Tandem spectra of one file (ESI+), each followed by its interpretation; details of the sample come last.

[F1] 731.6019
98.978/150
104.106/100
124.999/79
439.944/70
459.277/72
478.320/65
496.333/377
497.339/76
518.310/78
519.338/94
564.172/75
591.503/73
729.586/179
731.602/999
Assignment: Tentative composition C41H84N2O6P+. A better scan would help confirm this. Observed at 926 s.

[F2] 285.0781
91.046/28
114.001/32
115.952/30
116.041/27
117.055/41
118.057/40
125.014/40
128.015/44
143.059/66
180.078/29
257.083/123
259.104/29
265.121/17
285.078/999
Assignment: Tentative composition C16H14ClN2O+. Observed at 981 s.

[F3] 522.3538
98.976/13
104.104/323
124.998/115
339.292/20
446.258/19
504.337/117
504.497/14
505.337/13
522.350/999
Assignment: Tentative composition C26H53NO7P+. A better scan would help confirm this. Observed at 961 s.

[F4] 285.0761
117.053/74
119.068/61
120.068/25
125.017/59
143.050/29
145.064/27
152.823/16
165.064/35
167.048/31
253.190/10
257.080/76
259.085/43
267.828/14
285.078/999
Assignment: Losses from the precursor: CO to 257.080. By mass alone: 117.053 C5H9O3+. Observed at 987 s.

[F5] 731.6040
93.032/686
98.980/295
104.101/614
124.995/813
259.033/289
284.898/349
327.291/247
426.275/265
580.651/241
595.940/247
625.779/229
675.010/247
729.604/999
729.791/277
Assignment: Tentative composition C41H84N2O6P+. Observed at 959 s.

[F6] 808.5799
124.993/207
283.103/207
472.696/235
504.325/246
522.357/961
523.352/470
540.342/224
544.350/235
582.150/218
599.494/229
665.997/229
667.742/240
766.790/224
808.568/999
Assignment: The ion is C44H84NNaO8P+. This ion alone may not settle the call. Observed at 948 s.

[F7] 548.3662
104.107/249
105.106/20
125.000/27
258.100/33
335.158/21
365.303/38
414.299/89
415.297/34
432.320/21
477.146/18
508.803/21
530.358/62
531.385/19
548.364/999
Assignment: Tentatively the lipid LPC 20:2 (C28H54NO7P, [M+H]+). (p = 0.57). Observed at 980 s.
Assigned peaks: 104.107 C5H14NO+ | 125.000 C2H6O4P+ | 335.158 C15H28O6P+ | 365.303 C23H41O3+ | 415.297 C23H44O4P+ | 432.320 C23H47NO4P+ | 530.358 C28H53NO6P+ | 548.364 C28H55NO7P+ (precursor)

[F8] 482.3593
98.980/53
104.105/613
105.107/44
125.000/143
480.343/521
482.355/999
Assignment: Probably LPC O-16:0, C24H52NO6P, as [M+H]+. (p = 0.82). Observed at 952 s.
Assigned peaks: 104.105 C5H14NO+ | 125.000 C2H6O4P+ | 482.355 C24H53NO6P+ (precursor)

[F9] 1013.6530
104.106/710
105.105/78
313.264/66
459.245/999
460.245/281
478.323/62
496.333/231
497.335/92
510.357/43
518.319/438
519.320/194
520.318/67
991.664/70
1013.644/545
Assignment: Probably LPC 16:0, C24H50NO7P, as [2M+Na]+. This ion alone may not settle the call. (p = 0.71). Observed at 917 s.
Assigned peaks: 104.106 C5H14NO+ | 1013.644 C48H100N2NaO14P2+ (precursor)

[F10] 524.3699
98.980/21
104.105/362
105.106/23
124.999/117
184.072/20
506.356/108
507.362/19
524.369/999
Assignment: The ion is C26H55NO7P+. Observed at 1039 s.

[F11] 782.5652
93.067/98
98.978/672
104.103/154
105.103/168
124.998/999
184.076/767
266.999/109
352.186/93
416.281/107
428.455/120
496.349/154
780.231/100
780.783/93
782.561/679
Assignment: Probably PC 36:4, C44H80NO8P, as [M+H]+. (p = 0.90). Observed at 913 s.
Assigned peaks: 124.998 C2H6O4P+ | 184.076 C12H10NO+ | 416.281 C25H38NO4+ | 782.561 C44H81NO8P+ (precursor)

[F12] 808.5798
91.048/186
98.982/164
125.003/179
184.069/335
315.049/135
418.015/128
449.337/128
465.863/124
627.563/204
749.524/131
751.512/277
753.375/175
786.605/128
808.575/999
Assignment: Tentative composition C46H83NO8P+. Observed at 980 s.

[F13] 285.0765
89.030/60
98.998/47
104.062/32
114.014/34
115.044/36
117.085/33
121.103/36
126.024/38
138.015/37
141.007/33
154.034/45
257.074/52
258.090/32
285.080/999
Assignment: Tentative composition C16H14ClN2O+. A better scan would help confirm this. Observed at 1056 s.

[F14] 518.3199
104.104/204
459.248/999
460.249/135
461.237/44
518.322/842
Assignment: Tentatively the lipid LPC 16:0 (C24H50NO7P, [M+Na]+). A better scan would help confirm this. (p = 0.56). Observed at 913 s.
Assigned peaks: 459.248 C21H41NaO7P+ | 518.322 C24H50NNaO7P+ (precursor)

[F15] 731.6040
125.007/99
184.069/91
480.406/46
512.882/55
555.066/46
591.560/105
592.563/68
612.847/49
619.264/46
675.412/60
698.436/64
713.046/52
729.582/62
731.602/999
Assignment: Tentative composition C41H84N2O6P+. Observed at 992 s.

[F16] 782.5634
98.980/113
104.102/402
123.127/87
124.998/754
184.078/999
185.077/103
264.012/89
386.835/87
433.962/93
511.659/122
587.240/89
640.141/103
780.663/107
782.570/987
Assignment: The ion is C44H81NO8P+. Some main peaks are unassigned, so the spectrum may be mixed. Observed at 933 s.

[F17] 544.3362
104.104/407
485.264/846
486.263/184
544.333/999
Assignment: Tentative composition C26H52NNaO7P+. A better scan would help confirm this. (p = 0.70). Observed at 946 s.
Assigned peaks: 485.264 C23H43NaO7P+ | 544.333 C26H52NNaO7P+ (precursor)

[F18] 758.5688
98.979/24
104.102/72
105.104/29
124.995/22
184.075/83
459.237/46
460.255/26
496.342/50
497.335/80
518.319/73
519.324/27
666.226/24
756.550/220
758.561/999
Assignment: Tentative composition C42H81NO8P+. Observed at 922 s.

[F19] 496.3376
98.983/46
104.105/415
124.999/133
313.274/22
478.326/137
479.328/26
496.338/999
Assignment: The ion is C24H51NO7P+. Observed at 931 s.

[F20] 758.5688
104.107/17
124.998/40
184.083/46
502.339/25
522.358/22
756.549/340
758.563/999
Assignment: Tentative composition C42H81NO8P+. Observed at 955 s.

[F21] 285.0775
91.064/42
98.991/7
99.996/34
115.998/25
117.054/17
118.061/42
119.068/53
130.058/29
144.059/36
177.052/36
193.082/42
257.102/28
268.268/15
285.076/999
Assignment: Tentative composition C16H14ClN2O+. A better scan would help confirm this. Observed at 1038 s.

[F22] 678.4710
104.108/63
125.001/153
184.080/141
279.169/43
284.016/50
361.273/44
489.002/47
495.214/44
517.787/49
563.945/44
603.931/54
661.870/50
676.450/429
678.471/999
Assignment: Formula candidates: C35H69NO9P+ (65% of fragment height). Observed at 1000 s.

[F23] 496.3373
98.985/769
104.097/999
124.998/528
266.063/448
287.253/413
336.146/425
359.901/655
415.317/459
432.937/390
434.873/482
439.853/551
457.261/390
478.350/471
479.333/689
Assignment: Tentative composition C24H51NO7P+. Observed at 972 s.

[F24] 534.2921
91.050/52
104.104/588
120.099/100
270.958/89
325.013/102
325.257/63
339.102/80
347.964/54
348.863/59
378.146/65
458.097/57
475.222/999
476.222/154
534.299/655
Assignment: Tentatively the lipid LPC 16:0 (C24H50NO7P, [M+K]+). This ion alone may not settle the call. (p = 0.64). Observed at 923 s.
Assigned peaks: 378.146 C14H30KNO6P+ | 475.222 C21H41KO7P+ | 534.299 C24H50KNO7P+ (precursor)

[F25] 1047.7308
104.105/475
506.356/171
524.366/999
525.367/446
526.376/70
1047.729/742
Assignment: The ion is C52H109N2O14P2+. Some main peaks are unassigned, so the spectrum may be mixed. Observed at 1030 s.

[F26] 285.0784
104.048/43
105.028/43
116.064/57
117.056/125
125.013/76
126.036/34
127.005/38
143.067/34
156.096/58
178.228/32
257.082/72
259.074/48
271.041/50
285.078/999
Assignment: C16H14ClN2O+; most likely C16H13ClN2O as [M+H]+. No structure assigned. Observed at 1046 s.

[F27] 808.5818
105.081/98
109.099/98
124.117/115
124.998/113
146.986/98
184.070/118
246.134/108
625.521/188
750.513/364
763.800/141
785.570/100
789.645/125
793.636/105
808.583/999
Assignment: Probably PC 36:2, C44H84NO8P, as [M+Na]+. This ion alone may not settle the call. (p = 0.83). Observed at 1012 s.
Assigned peaks: 246.134 C11H20NO5+ | 808.583 C44H84NNaO8P+ (precursor)

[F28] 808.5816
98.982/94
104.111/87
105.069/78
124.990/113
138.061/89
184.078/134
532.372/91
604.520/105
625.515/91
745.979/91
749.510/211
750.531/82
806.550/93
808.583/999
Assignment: Tentatively the lipid PC 38:5 (C46H82NO8P, [M+H]+). Observed at 1045 s.

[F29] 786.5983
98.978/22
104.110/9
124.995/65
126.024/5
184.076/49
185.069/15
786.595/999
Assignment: The ion is C44H85NO8P+. Observed at 955 s.

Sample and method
Source: Homo sapiens
Mass spectrometer: micrOTOF-Q II
Preparation in this study: Venous blood extracted with acetonitrile-methanol (1:1); reverse phase C18 LC, electrospray positive mode on a micrOTOF-Q II.
Clinical group: COVID-19 (SARS-CoV-2), hospitalized
Method: reverse phase C18, ESI positive, micrOTOF-Q II
Material: blood
Extract: acetonitrile-methanol (1:1)
Project: Randomized clinical trial for the treatment of moderate to severe cases of the disease caused by the new coronavirus-2019 with chloroquine and placebo versus chloroquine and colchicine
